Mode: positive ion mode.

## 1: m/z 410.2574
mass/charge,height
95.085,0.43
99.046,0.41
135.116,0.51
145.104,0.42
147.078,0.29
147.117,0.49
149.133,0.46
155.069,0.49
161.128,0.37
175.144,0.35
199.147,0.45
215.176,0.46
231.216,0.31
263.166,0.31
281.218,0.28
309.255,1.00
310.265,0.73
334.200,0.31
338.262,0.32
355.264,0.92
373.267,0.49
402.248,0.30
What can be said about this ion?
Small ions: 149.133 C11H17+, 147.117 C11H15+, 135.116 C10H15+. Formula: undetermined. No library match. Retention 8.0 min.

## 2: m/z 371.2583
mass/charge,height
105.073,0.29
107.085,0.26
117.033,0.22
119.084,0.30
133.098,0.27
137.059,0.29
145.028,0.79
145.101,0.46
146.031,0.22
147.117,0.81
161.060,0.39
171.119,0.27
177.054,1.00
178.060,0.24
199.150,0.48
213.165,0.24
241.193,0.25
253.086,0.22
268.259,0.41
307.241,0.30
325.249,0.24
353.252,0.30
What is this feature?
Composition C24H35O3+; not identified further. Retention 8.0 min.

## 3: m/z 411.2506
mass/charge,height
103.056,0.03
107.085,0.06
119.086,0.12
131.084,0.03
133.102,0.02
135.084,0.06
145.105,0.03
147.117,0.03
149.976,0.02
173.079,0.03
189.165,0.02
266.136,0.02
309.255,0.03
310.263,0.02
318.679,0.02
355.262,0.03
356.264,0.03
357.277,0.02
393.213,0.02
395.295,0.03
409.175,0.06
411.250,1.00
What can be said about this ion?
Tentative composition C24H36NaO4+. Retention 8.0 min.

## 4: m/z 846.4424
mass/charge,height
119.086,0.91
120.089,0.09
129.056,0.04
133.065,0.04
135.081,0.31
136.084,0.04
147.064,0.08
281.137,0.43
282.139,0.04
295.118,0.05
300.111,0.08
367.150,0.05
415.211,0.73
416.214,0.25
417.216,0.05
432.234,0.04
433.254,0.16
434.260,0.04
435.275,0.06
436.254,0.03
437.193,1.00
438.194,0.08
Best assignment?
Tentative composition C48H64NO12+. Another ion of the same compound would help confirm this. Confidence 0.70. Retention 8.2 min.
Peak formulas, by exact mass: 119.086 = C9H11+; 133.065 = C9H9O+; 135.081 = C9H11O+; 281.137 = C15H21O5+; 295.118 = C15H19O6+; 367.150 = C29H19+; 415.211 = C24H31O6+; 432.234 = C31H30NO+; 433.254 = C32H33O+; 435.275 = C25H39O6+; 437.193 = C33H25O+

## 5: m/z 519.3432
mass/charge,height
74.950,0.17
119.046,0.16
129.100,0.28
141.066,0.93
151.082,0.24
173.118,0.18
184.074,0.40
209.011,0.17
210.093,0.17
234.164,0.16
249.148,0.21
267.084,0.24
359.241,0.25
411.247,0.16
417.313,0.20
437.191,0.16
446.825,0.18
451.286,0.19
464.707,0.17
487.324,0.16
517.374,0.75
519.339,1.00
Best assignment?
Small ions: 173.118 C9H17O3+, 141.066 C6H9N2O2+. Formula: undetermined. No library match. Retention 8.3 min.

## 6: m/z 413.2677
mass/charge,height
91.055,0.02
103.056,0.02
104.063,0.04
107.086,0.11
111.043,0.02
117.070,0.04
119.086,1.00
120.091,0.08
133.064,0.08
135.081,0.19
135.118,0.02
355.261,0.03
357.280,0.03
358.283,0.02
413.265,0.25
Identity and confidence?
[M+Na]+ of C24H38O4; a weak lead is 7alpha-hydroxy-3-oxo-5beta-cholan-24-oate, CC(CCC(=O)O)C1CCC2C3C(O)CC4CC(=O)CCC4(C)C3CCC12C or something close to it. Confidence 0.54. Retention 8.4 min.
Peak formulas, by exact mass: 107.086 = C8H11+; 119.086 = C9H11+; 135.081 = C9H11O+; 413.265 = precursor
Candidates for C24H38O4 [M+Na]+, with the chance of each: 7alpha-hydroxy-3-oxo-5beta-cholan-24-oate, CC(CCC(=O)O)C1CCC2C3C(O)CC4CC(=O)CCC4(C)C3CCC12C (0.25); CC(CCC(=O)O)C1CCC2C3CC(=O)C4CC(O)CCC4(C)C3CCC12C (0.17); Apocholic acid, CC(CCC(=O)O)C1CCC2=C3CCC4CC(O)CCC4(C)C3CC(O)C21C (0.13); 3beta-Hydroxy-11-oxo-5beta-cholan-24-oic Acid, CC(CCC(=O)O)C1CCC2C3CCC4CC(O)CCC4(C)C3C(=O)CC12C (0.07); something else (0.38)

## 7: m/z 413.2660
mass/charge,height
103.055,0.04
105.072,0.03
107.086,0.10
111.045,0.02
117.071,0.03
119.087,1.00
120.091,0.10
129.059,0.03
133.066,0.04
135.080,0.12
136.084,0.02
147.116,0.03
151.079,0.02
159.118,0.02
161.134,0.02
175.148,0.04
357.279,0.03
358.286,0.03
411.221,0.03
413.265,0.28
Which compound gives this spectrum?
Ion C24H38NaO4+, likely [M+Na]+ of C24H38O4; structure open. Confidence 0.74. Retention 8.5 min.
Peak formulas, by exact mass: 107.086 = C8H11+; 119.087 = C9H11+; 135.080 = C9H11O+; 413.265 = precursor
Candidates for C24H38O4 [M+Na]+, with the chance of each: CC(CCC(=O)O)C1CCC2C3CC(=O)C4CC(O)CCC4(C)C3CCC12C (0.25); 7alpha-hydroxy-3-oxo-5beta-cholan-24-oate, CC(CCC(=O)O)C1CCC2C3C(O)CC4CC(=O)CCC4(C)C3CCC12C (0.14); 12alpha-hydroxy-3-oxo-5beta-cholan-24-oate, CC(CCC(=O)O)C1CCC2C3CCC4CC(=O)CCC4(C)C3CC(O)C12C (0.14); something else (0.47)

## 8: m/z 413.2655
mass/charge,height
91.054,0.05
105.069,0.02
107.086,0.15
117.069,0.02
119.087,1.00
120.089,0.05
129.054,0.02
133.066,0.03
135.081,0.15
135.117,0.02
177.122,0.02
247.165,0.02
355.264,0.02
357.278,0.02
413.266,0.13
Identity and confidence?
[M+Na]+ of C24H38O4; a weak lead is 7alpha-hydroxy-3-oxo-5beta-cholan-24-oate, CC(CCC(=O)O)C1CCC2C3C(O)CC4CC(=O)CCC4(C)C3CCC12C or something close to it. Confidence 0.54. Retention 8.5 min.
Peak formulas, by exact mass: 91.054 = C7H7+; 107.086 = C8H11+; 119.087 = C9H11+; 135.081 = C9H11O+; 413.266 = precursor
Candidates for C24H38O4 [M+Na]+, with the chance of each: 7alpha-hydroxy-3-oxo-5beta-cholan-24-oate, CC(CCC(=O)O)C1CCC2C3C(O)CC4CC(=O)CCC4(C)C3CCC12C (0.25); CC(CCC(=O)O)C1CCC2C3CC(=O)C4CC(O)CCC4(C)C3CCC12C (0.17); Apocholic acid, CC(CCC(=O)O)C1CCC2=C3CCC4CC(O)CCC4(C)C3CC(O)C21C (0.13); 3beta-Hydroxy-11-oxo-5beta-cholan-24-oic Acid, CC(CCC(=O)O)C1CCC2C3CCC4CC(O)CCC4(C)C3C(=O)CC12C (0.07); something else (0.38)

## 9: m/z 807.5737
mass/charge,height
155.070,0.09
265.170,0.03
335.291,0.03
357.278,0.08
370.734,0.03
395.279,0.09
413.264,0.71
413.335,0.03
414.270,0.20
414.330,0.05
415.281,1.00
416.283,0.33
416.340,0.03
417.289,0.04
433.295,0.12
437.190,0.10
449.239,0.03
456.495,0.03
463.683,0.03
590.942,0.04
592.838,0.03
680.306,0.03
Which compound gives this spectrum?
Composition C48H80NaO8+; not identified further. Retention 8.5 min.

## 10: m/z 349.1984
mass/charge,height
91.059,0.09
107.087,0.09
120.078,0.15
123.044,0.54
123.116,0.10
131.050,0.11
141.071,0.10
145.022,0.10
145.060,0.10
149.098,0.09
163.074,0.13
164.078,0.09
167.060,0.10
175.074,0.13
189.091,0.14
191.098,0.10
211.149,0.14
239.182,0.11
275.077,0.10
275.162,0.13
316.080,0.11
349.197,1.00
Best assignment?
Tentative composition C18H30NaO5+. Another ion of the same compound would help confirm this. Retention 8.5 min.

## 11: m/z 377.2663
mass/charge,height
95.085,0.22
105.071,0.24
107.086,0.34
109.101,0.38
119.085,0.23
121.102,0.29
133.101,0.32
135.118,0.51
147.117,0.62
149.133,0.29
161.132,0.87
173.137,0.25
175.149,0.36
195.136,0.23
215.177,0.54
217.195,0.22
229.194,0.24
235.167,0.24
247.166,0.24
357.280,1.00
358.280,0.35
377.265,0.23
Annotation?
Tentative composition C23H37O4+. Retention 8.5 min.

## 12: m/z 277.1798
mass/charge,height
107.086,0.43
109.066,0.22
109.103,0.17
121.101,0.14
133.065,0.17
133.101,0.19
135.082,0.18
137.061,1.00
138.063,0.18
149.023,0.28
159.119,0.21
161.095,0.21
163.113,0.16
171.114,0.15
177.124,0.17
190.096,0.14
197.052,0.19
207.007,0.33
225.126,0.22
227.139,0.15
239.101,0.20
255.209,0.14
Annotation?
Composition C17H25O3+; not identified further. Much of the strong signal is not assigned to this ion. Retention 8.5 min.

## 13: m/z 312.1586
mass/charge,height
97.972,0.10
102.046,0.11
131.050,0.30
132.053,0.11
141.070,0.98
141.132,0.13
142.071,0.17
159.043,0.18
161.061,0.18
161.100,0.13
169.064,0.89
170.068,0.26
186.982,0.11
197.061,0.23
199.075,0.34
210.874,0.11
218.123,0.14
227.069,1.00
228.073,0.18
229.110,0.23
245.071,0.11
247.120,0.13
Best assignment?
Composition C19H22NO3+; not identified further. Retention 8.5 min.

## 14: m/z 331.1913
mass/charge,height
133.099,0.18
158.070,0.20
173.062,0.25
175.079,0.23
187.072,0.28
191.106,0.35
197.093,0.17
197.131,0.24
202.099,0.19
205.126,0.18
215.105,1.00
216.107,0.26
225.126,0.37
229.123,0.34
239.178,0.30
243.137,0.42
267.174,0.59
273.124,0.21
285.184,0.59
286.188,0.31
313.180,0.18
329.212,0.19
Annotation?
Composition C20H27O4+; not identified further. A better scan would help confirm this. Much of the strong signal is not assigned to this ion. Retention 8.6 min.

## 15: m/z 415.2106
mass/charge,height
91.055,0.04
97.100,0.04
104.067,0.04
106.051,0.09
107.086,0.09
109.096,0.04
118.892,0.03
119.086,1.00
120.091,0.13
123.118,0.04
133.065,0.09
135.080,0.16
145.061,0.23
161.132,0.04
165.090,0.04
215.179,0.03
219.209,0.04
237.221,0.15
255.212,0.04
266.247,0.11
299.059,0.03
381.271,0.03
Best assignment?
Ion C24H31O6+, likely [M+H]+ of C24H30O6; structure open. Confidence 0.80. Retention 8.9 min.
Peak formulas, by exact mass: 107.086 = C8H11+; 119.086 = C9H11+; 133.065 = C9H9O+; 135.080 = C9H11O+; 255.212 = C19H27+

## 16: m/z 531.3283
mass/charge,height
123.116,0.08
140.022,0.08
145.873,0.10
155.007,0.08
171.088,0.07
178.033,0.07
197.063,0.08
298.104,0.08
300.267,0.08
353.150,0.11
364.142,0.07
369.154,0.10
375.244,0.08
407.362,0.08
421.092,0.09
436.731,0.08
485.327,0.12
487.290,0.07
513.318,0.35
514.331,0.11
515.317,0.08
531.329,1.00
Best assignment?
Tentative composition C29H48NaO7+. Retention 9.0 min.

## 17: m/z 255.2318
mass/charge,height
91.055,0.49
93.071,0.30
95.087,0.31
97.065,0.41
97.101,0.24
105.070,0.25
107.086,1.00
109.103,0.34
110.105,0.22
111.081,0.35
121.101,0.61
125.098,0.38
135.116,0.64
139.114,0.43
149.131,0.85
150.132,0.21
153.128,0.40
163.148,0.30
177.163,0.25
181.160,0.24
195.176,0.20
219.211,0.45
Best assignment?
Composition C16H31O2+; not identified further. Retention 9.1 min.

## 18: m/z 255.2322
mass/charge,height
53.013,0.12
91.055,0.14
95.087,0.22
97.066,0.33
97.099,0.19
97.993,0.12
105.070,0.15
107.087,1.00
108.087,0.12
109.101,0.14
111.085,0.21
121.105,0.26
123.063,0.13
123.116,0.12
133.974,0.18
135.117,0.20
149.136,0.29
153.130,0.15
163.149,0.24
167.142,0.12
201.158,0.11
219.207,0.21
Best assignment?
Composition C16H31O2+; not identified further. Much of the strong signal is not assigned to this ion. Retention 9.2 min.

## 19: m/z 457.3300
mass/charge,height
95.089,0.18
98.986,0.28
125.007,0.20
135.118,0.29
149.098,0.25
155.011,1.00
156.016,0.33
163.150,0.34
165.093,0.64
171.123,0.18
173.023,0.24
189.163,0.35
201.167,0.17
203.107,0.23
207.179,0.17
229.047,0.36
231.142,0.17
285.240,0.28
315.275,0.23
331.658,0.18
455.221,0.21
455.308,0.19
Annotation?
Tentative composition C29H45O4+. Much of the strong signal is not assigned to this ion. Retention 9.3 min.

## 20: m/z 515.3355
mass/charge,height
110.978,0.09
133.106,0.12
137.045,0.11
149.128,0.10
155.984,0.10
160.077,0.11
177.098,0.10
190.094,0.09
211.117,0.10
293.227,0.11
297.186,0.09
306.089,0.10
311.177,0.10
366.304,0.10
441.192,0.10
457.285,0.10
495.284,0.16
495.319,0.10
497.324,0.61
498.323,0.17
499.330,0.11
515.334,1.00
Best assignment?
Tentative composition C31H47O6+. A better scan would help confirm this. Retention 9.4 min.

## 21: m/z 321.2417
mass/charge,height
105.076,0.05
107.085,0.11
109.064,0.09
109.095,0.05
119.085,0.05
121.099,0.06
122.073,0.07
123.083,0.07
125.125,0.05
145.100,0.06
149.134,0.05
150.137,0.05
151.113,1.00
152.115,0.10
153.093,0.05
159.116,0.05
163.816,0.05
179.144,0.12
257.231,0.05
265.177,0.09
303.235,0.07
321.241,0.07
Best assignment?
Ion C20H33O3+, likely [M+H]+ of C20H32O3; structure open. Confidence 0.72. Retention 9.4 min.
Peak formulas, by exact mass: 107.085 = C8H11+; 109.064 = C7H9O+; 119.085 = C9H11+; 151.113 = C10H15O+; 159.116 = C12H15+; 179.144 = C12H19O+; 321.241 = precursor
Candidates for C20H32O3 [M+H]+, with the chance of each: CC(=O)CCC=C(CCC=C(C)CCC=C(C)C)COC(C)=O (0.06); something else (0.94)

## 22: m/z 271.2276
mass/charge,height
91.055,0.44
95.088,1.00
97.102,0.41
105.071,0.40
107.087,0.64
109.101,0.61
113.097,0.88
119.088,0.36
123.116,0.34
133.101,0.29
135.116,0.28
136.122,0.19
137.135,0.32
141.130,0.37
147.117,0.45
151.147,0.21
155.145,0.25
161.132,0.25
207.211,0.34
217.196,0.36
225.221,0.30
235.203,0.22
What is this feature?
Tentative composition C16H31O3+. A better scan would help confirm this. Confidence 0.80. Retention 9.5 min.
Peak formulas, by exact mass: 91.055 = C7H7+; 97.102 = C7H13+; 105.071 = C8H9+; 107.087 = C8H11+; 109.101 = C8H13+; 113.097 = C7H13O+; 123.116 = C9H15+; 133.101 = C10H13+; 135.116 = C10H15+; 147.117 = C11H15+; 207.211 = C15H27+ (CH2O2 + H2O lost); 217.196 = C16H25+ (3 H2O lost); 225.221 = C15H29O+ (CH2O2 lost)
Candidates for C16H30O3 [M+H]+, with the chance of each: CC1(O)CCC2C(C)(C)C(O)CCC2(C)C1CCO (0.08); Malyngolide, CCCCCCCCCC1(CO)CCC(C)C(=O)O1 (0.03); something else (0.89)

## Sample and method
Organism or sample type: Homo sapiens
Acquired on: maXis
Study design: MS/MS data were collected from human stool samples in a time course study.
Sample metadata: material: stool; method: maXis instrument, MS/MS
Title: Human Stool Study from Human Stool
Repository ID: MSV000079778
